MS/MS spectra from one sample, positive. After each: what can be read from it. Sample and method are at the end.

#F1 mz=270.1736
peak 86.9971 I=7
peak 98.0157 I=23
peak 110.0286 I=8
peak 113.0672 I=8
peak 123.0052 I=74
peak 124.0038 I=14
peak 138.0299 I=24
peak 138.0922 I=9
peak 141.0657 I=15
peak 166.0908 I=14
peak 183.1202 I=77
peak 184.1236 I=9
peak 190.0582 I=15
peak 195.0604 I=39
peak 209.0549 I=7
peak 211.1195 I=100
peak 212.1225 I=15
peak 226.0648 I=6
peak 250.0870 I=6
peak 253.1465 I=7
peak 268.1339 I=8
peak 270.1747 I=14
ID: Not annotated. tR 73 s.

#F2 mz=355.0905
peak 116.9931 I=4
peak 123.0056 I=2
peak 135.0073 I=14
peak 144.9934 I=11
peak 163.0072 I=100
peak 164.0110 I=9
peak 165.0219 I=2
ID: Candidate ion formulas, none certain: C16H14F3N2O4+ 0.25. tR 76 s.

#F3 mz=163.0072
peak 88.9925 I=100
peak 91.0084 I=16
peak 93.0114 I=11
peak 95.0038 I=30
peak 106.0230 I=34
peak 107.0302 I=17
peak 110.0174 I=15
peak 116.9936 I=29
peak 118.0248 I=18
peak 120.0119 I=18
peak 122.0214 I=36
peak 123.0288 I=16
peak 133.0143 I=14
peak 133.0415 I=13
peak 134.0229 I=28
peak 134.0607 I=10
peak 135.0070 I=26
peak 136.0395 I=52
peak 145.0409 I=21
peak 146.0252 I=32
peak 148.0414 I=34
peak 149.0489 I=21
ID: Likely metal adduct ion. tR 76 s.

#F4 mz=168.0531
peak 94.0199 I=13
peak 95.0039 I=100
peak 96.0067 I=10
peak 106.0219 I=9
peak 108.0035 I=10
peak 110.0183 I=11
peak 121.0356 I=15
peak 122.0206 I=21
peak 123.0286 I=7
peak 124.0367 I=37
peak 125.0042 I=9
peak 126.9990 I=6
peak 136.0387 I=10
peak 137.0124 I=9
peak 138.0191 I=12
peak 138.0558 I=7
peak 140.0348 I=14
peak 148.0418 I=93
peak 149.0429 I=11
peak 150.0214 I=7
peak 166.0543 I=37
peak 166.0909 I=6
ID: Fragments with one fitting formula: 140.0348 C6H6NO3+, 138.0558 C7H8NO2+. tR 77 s.

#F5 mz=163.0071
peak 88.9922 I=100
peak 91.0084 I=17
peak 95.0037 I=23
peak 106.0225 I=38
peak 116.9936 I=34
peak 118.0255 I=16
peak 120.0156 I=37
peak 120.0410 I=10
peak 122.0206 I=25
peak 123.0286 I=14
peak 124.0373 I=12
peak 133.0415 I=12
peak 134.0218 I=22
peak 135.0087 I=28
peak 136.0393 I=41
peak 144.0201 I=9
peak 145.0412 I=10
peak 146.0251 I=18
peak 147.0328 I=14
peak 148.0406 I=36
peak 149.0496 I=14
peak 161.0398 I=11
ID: Likely metal adduct ion. tR 78 s.

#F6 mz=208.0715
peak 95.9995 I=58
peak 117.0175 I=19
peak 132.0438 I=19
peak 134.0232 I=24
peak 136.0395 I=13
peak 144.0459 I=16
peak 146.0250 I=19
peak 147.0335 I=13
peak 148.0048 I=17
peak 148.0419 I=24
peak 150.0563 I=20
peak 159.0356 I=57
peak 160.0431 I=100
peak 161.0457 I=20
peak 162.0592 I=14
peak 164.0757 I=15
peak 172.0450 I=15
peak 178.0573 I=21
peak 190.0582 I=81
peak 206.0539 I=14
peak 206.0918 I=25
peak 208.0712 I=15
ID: Unassigned. tR 81 s.

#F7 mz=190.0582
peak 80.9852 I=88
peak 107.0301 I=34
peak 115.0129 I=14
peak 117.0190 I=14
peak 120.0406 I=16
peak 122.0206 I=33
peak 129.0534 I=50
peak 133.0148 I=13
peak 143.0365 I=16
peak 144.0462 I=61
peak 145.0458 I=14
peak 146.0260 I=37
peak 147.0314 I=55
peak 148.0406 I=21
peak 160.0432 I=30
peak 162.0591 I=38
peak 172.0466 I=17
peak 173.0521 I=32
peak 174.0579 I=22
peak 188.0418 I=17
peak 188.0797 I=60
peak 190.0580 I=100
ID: Losses from the precursor: H2O to 172.0466. Fragments with one fitting formula: 117.0190 C4H5O4+. tR 101 s.

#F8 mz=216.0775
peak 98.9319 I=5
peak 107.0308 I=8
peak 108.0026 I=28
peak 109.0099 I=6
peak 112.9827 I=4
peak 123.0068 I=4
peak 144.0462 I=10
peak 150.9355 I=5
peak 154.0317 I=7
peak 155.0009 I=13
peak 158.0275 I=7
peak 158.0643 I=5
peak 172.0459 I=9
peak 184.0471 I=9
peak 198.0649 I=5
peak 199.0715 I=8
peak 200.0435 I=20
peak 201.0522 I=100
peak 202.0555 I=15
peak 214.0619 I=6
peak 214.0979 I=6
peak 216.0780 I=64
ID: Candidate ion formulas, none certain: C11H10N3O2+ 0.59. The first would be C11H9N3O2 as [M+H]+. tR 103 s.

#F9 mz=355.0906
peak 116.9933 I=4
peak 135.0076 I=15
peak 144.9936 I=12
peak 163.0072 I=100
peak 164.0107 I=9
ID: Candidate ion formulas, none certain: C16H14F3N2O4+ 0.28. tR 113 s.

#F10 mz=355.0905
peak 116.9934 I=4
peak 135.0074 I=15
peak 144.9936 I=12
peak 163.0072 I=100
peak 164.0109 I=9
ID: Candidate ion formulas, none certain: C16H14F3N2O4+ 0.14. tR 115 s.

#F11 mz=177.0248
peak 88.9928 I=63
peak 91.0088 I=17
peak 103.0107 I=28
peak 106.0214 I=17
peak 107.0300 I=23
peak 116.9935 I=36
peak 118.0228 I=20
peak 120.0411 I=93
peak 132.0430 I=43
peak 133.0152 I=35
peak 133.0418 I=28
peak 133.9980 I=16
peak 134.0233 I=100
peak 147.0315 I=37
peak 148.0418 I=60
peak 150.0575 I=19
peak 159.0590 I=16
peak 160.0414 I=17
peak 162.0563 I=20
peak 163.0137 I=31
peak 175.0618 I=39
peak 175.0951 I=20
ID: Probably not a sample metabolite as such: calcium adduct ion, CaC5H12NOCl+. tR 116 s.

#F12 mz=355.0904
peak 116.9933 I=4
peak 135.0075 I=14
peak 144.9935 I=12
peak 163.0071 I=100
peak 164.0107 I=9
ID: Candidate ion formulas, none certain: C16H14F3N2O4+ 0.13. tR 117 s.

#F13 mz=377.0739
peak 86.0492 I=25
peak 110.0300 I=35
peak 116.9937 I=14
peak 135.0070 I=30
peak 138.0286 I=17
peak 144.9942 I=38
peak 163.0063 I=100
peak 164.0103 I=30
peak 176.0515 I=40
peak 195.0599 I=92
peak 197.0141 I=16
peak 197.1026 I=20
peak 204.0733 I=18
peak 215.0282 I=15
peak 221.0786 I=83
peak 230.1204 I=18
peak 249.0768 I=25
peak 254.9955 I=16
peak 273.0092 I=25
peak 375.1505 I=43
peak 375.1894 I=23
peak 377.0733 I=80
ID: Unassigned. tR 119 s.

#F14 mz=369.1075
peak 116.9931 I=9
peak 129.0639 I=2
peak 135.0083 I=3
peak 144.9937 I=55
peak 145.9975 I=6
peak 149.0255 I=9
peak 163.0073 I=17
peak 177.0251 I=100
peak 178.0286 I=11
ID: Candidate ion formulas, none certain: C17H16F3N2O4+ 0.27. tR 120 s.

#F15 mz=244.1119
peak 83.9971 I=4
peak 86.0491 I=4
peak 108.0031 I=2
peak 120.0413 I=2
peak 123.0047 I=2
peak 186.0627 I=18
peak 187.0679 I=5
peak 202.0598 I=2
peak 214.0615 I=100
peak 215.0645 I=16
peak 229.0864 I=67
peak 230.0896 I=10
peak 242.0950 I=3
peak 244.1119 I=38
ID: Candidate ion formulas, none certain: C11H19NO3P+ 0.09. tR 122 s.

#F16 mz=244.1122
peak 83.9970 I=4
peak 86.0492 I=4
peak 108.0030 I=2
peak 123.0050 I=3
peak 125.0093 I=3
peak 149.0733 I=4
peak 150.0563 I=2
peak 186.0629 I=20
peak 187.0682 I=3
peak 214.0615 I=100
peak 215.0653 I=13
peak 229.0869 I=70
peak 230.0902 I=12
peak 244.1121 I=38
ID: Candidate ion formulas, none certain: C11H19NO3P+ 0.10. tR 123 s.

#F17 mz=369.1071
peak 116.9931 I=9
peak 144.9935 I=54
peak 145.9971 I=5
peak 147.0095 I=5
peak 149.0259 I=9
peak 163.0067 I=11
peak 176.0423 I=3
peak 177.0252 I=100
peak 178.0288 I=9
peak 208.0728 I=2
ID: Candidate ion formulas, none certain: C17H16F3N2O4+ 0.19. tR 124 s.

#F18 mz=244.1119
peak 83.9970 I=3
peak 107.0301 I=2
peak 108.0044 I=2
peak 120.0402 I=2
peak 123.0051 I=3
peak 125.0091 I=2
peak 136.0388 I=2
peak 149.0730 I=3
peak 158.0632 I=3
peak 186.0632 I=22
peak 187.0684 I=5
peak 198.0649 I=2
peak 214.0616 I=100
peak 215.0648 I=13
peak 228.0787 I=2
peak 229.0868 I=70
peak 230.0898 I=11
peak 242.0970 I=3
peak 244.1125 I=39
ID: Candidate ion formulas, none certain: C11H19NO3P+ 0.13. tR 126 s.

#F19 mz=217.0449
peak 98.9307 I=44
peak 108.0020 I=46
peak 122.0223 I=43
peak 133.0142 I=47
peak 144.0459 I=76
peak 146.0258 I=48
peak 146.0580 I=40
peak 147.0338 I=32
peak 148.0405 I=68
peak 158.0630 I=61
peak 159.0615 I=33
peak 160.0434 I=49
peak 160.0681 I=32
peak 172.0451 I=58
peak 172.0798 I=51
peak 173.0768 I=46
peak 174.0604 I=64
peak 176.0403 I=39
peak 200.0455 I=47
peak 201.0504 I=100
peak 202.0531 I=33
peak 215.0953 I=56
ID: Likely inorganic or metal-containing ion. This scan alone may not settle the call. tR 129 s.

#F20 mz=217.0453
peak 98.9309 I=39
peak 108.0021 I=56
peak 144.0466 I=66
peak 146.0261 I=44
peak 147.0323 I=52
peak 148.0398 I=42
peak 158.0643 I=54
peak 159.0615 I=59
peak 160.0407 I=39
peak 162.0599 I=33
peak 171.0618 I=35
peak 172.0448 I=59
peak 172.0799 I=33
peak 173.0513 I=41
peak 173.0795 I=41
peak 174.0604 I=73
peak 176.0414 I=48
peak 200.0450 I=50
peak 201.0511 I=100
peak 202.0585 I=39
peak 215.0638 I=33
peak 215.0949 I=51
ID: Likely inorganic or metal-containing ion. This scan alone may not settle the call. tR 130 s.

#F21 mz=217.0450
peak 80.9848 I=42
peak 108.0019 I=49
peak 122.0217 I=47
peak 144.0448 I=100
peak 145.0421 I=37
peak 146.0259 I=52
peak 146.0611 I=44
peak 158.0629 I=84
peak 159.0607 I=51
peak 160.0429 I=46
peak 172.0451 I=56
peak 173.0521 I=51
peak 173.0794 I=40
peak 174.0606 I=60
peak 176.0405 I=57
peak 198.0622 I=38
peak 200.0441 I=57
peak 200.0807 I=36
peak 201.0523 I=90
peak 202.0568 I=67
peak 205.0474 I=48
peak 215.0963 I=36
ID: Likely inorganic or metal-containing ion. This scan alone may not settle the call. tR 132 s.

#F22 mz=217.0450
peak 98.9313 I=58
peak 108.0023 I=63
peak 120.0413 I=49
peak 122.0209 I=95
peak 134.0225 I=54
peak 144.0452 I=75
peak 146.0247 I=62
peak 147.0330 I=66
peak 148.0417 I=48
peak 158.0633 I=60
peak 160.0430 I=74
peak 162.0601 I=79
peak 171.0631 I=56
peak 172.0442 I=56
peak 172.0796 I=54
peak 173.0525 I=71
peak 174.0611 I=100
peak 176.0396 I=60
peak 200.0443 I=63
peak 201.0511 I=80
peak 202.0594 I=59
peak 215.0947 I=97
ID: Likely inorganic or metal-containing ion. This scan alone may not settle the call. tR 136 s.

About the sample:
Acquired on: impact HD
Study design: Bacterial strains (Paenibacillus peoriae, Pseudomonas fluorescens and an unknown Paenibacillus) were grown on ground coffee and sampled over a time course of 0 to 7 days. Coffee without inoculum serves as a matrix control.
Time: day 4
Run type: medium control
Material: ground coffee culture extract
Extract: 50% methanol in water
Dataset: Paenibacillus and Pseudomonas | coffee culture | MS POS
Keywords: Coffee, Microbial culture
